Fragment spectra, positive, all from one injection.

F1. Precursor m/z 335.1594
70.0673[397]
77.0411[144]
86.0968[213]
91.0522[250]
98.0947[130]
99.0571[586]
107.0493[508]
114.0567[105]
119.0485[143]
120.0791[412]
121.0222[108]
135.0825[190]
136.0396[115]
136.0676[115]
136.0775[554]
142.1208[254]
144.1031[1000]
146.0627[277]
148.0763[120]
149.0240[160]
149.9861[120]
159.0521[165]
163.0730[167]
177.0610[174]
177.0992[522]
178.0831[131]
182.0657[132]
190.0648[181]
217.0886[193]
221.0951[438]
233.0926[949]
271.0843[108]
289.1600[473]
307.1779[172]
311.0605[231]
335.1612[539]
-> Best ion formula, uncertain: C17H23N2O5+. Estimated probability 0.59. Retention 673 s.
Peak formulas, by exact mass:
- 86.0968 C5H12N+
- 107.0493 C7H7O+
- 119.0485 C8H7O+
- 136.0396 C7H6NO2+
- 144.1031 C7H14NO2+
- 148.0763 C9H10NO+
- 149.0240 C8H5O3+
- 190.0648 C14H8N+
- 221.0951 C16H13O+
- 233.0926 C12H13N2O3+
- 335.1612 precursor

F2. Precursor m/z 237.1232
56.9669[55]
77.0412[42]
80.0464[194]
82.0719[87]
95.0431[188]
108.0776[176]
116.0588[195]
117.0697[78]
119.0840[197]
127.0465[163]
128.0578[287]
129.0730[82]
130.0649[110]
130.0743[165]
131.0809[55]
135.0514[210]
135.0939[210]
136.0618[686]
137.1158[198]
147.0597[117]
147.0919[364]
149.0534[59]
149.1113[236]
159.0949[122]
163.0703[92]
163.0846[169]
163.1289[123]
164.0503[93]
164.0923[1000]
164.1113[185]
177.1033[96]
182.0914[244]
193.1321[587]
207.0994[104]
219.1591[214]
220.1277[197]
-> Best ion formula, uncertain: C12H17N2O3+. Retention 674 s.

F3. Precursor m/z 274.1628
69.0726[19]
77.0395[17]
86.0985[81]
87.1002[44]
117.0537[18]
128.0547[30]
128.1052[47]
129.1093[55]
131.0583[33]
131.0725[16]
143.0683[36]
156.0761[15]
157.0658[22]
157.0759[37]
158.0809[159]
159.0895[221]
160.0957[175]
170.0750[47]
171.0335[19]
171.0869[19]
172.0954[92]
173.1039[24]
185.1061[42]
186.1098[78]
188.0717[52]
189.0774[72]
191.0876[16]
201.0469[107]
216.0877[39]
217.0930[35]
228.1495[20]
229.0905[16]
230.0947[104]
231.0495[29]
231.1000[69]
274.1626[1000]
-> Best ion formula, uncertain: C16H21N2O2+. The selected precursor is its M+1 isotope peak. Retention 674 s.

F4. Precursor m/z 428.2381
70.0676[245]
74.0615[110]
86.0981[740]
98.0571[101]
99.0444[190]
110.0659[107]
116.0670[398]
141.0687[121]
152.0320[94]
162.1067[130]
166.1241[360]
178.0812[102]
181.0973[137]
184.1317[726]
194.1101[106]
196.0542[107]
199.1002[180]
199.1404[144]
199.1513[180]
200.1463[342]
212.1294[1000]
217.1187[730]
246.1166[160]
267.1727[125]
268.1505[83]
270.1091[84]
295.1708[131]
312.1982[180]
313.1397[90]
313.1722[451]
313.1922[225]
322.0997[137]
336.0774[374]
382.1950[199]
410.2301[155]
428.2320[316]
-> C20H34N3O7+; most likely C20H33N3O7 as [M+H]+. No structure assigned. Retention 674 s.

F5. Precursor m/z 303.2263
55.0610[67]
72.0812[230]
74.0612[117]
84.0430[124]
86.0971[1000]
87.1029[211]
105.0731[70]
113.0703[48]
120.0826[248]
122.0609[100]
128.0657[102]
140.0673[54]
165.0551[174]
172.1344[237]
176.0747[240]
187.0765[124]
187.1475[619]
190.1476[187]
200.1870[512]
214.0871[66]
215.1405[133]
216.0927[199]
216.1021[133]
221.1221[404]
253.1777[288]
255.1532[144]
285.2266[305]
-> Low-mass fragments fit 86.0971 C5H12N+, 74.0612 C3H8NO+, 72.0812 C4H10N+. Commonly read as 86.0971 (leucine or isoleucine immonium), though other structures fit. Ranked ion formulas (unconfirmed): C15H31N2O4+ (50% of fragment height). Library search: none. Retention 675 s.

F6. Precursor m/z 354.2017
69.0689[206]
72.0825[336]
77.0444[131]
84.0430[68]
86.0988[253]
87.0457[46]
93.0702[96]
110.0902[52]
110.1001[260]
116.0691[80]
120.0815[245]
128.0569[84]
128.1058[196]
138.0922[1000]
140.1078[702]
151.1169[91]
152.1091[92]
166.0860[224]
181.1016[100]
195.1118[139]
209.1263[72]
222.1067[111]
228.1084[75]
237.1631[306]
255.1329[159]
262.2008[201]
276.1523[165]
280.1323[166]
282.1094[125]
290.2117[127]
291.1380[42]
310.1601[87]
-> Low-mass fragments fit 140.1078 C8H14NO+, 138.0922 C8H12NO+, 120.0815 C8H10N+, 93.0702 C7H9+, 69.0689 C5H9+. Commonly read as 120.0815 (phenylalanine immonium), though other structures fit. No confident formula. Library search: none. Retention 675 s.

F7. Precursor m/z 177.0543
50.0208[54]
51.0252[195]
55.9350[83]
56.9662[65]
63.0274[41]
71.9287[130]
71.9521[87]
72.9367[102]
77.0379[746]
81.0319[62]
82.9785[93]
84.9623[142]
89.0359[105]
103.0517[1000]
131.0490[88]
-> Best ion formula, uncertain: C10H9O3+. May be an in-source fragment. Much of the strong signal is not assigned to this ion. Retention 676 s.

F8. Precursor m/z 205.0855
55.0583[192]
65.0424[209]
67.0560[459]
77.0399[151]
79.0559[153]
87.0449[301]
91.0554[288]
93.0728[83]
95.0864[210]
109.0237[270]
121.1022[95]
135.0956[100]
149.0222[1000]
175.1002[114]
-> Best ion formula, uncertain: C12H13O3+. Estimated probability 0.77. Retention 676 s.
Peak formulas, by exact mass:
- 77.0399 C6H5+
- 87.0449 C4H7O2+
- 91.0554 C7H7+
- 121.1022 C9H13+ loss of C3O3
- 149.0222 C8H5O3+ loss of C4H8

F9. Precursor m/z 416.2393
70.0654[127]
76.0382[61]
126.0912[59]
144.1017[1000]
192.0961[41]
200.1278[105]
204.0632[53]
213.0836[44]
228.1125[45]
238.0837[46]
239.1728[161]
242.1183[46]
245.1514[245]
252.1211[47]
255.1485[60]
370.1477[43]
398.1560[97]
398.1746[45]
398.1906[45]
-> Low-mass fragments fit 76.0382 C2H6NO2+, 70.0654 C4H8N+. No confident formula. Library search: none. Retention 676 s.

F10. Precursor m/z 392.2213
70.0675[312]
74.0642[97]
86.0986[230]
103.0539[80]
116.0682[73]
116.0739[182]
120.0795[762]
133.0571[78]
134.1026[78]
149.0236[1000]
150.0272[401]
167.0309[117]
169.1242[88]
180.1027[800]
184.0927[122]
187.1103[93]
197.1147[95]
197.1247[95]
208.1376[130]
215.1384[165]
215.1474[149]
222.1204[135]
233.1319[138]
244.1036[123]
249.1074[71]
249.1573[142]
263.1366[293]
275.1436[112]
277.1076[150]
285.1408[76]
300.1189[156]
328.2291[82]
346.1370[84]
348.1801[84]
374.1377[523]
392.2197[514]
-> Best ion formula, uncertain: C17H34N3O5S+. The call may need more than this one scan. Estimated probability 0.58. Retention 677 s.
Peak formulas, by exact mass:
- 103.0539 C8H7+
- 149.0236 C8H5O3+
- 180.1027 C10H14NO2+
- 184.0927 C4H14N3O5+
- 197.1147 C6H17N2O5+
- 208.1376 C9H22NO2S+
- 215.1384 C10H19N2O3+
- 215.1474 C12H23OS+
- 233.1319 C10H21N2O2S+
- 275.1436 C12H23N2O3S+
- 392.2197 precursor

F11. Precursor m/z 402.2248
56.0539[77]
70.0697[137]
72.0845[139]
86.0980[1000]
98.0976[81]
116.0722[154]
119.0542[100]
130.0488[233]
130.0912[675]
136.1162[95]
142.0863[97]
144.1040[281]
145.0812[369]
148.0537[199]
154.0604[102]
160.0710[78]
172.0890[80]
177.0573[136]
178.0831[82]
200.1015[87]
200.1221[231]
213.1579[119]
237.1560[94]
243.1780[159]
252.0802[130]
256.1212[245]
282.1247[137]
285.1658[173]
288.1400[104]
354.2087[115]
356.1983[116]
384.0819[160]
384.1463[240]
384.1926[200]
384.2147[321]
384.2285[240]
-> Precursor loses H2O to 384.2147. Low-mass fragments fit 98.0976 C6H12N+. No confident formula. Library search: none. Retention 677 s.

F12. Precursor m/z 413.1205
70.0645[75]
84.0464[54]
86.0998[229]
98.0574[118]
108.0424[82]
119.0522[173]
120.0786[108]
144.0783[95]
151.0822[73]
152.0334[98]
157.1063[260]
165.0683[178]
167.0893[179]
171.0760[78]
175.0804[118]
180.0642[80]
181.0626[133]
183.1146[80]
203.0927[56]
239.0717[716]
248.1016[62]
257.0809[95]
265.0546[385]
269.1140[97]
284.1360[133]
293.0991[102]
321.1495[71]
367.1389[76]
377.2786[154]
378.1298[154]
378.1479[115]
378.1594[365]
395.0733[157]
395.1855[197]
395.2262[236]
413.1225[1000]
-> Low-mass fragments fit 70.0645 C4H8N+. No confident formula. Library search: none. Retention 677 s.

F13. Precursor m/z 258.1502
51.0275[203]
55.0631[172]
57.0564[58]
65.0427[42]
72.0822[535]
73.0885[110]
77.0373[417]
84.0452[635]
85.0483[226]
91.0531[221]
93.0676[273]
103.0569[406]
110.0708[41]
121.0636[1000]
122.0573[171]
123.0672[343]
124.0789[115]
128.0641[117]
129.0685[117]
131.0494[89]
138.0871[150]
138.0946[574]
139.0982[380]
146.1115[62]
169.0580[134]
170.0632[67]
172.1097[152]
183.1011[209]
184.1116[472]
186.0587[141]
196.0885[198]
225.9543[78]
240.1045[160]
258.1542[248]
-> Best ion formula, uncertain: C16H20NO2+. A better scan would help confirm this. Retention 678 s.

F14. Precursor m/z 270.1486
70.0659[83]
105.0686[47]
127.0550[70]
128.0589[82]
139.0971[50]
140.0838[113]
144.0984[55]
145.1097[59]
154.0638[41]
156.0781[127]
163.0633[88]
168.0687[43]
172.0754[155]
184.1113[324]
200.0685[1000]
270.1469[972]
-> C17H20NO2+; most likely C17H19NO2 as [M+H]+. No structure assigned. Retention 679 s.

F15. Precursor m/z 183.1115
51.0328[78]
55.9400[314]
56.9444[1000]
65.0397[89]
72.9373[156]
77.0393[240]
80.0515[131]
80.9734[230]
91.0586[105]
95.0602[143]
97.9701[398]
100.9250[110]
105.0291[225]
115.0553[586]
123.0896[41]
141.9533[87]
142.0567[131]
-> Low-mass fragments fit 95.0602 C5H7N2+. No confident formula. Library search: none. Retention 680 s.

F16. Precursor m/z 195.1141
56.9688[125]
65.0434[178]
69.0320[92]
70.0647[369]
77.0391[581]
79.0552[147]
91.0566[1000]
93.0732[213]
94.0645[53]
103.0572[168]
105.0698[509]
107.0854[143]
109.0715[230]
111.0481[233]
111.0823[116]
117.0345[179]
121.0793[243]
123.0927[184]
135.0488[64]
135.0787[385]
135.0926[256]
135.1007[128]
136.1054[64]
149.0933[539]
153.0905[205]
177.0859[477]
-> Precursor loses C2H4O2 to 135.0926. Low-mass fragments fit 123.0927 C7H11N2+, 107.0854 C8H11+, 105.0698 C8H9+, 79.0552 C6H7+, 77.0391 C6H5+, 70.0647 C4H8N+. Commonly read as 70.0647 (proline immonium), though other structures fit. No confident formula. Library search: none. Retention 680 s.

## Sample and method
Source given for the study: vinegar
Mass spectrometer: Agilent 5977B,  TripleTOF5600
Material: commercial vinegar
Title: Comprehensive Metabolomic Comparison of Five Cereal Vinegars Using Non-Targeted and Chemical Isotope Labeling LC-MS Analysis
